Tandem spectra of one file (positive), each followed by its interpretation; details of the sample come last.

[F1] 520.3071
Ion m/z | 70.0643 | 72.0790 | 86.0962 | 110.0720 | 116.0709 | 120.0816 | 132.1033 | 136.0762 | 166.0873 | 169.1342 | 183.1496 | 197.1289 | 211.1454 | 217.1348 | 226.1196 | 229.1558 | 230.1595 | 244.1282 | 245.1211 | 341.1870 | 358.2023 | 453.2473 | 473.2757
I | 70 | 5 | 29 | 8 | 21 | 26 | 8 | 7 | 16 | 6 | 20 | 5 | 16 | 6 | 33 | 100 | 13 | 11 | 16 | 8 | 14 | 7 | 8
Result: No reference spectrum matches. No confident formula. Low-mass fragments fit 116.0709 C5H10NO2+, 86.0962 C5H12N+, 70.0643 C4H8N+. RT = 407 s

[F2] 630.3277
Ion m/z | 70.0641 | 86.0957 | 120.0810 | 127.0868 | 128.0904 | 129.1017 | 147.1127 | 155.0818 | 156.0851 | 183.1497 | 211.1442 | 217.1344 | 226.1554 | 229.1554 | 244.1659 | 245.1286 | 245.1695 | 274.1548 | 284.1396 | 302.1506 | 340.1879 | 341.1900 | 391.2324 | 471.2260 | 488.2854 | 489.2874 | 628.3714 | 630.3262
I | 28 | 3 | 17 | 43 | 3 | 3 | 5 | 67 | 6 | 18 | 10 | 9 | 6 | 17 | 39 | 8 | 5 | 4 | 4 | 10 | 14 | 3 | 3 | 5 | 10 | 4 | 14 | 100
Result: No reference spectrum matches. No confident formula. Low-mass fragments fit 147.1127 C6H15N2O2+, 86.0957 C5H12N+. RT = 400 s

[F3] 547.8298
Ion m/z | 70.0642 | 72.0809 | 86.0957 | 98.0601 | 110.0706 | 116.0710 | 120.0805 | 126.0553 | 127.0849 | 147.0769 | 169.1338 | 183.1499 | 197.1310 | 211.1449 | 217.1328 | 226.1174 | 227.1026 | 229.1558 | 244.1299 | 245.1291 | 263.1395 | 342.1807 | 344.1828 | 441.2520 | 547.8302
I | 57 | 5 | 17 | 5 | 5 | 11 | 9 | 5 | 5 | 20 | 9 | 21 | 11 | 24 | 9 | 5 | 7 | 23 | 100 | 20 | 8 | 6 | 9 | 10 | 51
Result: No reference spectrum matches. No confident formula. Low-mass fragments fit 116.0710 C5H10NO2+, 86.0957 C5H12N+, 72.0809 C4H10N+. RT = 402 s

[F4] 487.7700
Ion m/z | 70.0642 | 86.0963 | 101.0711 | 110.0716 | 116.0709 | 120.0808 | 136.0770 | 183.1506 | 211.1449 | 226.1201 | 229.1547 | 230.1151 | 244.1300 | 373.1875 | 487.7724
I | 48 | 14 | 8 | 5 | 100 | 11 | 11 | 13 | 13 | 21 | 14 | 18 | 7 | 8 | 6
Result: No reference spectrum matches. No confident formula. Low-mass fragments fit 136.0770 C8H10NO+, 116.0709 C5H10NO2+, 101.0711 C4H9N2O+, 86.0963 C5H12N+. RT = 409 s

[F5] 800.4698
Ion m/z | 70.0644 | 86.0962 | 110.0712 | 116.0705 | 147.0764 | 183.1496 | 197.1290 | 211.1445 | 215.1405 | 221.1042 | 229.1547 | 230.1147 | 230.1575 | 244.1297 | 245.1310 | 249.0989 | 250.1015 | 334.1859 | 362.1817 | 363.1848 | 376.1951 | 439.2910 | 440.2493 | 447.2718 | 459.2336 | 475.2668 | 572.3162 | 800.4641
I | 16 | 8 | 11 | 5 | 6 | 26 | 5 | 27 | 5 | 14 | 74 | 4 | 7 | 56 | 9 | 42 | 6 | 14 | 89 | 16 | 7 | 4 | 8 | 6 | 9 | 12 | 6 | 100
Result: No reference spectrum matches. No confident formula. Low-mass fragments fit 147.0764 C5H11N2O3+, 116.0705 C5H10NO2+, 110.0712 C5H8N3+, 86.0962 C5H12N+, 70.0644 C4H8N+. RT = 401 s

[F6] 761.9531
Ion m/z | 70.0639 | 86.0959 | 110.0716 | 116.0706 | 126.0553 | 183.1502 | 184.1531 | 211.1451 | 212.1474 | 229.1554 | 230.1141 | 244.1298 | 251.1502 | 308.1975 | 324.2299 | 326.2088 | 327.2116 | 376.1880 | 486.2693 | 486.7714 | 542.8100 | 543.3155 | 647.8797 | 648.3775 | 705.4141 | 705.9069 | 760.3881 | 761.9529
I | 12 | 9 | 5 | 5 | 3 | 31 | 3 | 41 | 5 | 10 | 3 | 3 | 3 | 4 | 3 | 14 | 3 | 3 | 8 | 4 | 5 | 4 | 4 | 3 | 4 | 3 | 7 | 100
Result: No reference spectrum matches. No confident formula. Low-mass fragments fit 116.0706 C5H10NO2+, 86.0959 C5H12N+. RT = 404 s

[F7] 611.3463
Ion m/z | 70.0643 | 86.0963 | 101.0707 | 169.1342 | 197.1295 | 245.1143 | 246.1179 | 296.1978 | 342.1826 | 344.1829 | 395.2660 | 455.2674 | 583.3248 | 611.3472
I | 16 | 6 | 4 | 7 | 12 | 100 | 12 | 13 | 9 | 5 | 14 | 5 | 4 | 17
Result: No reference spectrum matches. No confident formula. Low-mass fragments fit 86.0963 C5H12N+, 70.0643 C4H8N+. RT = 409 s

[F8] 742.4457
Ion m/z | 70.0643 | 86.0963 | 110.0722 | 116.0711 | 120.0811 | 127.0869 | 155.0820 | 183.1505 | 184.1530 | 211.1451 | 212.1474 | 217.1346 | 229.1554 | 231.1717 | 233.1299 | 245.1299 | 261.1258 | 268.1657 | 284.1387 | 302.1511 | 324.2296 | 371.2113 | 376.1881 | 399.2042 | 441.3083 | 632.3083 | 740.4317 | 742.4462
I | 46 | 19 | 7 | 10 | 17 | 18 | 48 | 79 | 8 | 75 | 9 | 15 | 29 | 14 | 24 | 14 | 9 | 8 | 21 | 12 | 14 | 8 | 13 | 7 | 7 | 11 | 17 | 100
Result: Tentatively CCC(C)C(NC(=O)C1CCCN1C(=O)C(Cc1ccccc1)NC(=O)C1CCCN1C(=O)CN)C(=O)NC(CC(C)C)C(=O)NC(C(=O)O)C(C)C or a related isomer (C38H59N7O8, [M+H]+). RT = 408 s.
Chance of each structure for C38H59N7O8 [M+H]+: CCC(C)C(NC(=O)C(NC(=O)C1CCCN1C(=O)C(Cc1ccccc1)NC(=O)C1CCCN1C(=O)CN)C(C)CC)C(=O)NC(C(=O)O)C(C)C, p=0.27 | CCC(C)C(NC(=O)C1CCCN1C(=O)C(Cc1ccccc1)NC(=O)C1CCCN1C(=O)CN)C(=O)NC(CC(C)C)C(=O)NC(C(=O)O)C(C)C, p=0.10 | not listed, p=0.63
Peaks: 742.4462 = precursor | 441.3083 = C22H41N4O5+ | 371.2113 = C25H27N2O+ | 324.2296 = C17H30N3O3+ | 302.1511 = C16H20N3O3+ | 268.1657 = C13H22N3O3+ | 261.1258 = C17H15N3+• | 245.1299 = C14H17N2O2+ | 233.1299 = C13H17N2O2+ | 231.1717 = C11H23N2O3+ | 217.1346 = C13H17N2O+ | 211.1451 = C11H19N2O2+ | 155.0820 = C7H11N2O2+ | 127.0869 = C6H11N2O+ | 116.0711 = C5H10NO2+ | 110.0722 = C5H8N3+ | 86.0963 = C5H12N+ | 70.0643 = C4H8N+

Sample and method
Species: Burkholderia
Acquired on: impact
Sample: time: 24 h; medium: LB; strain: Burkholderia thailandensis E264; extract: solid-phase extraction
Project: Burkholderia trimethoprim LB
Tags: Burkholderia, Trimethoprim
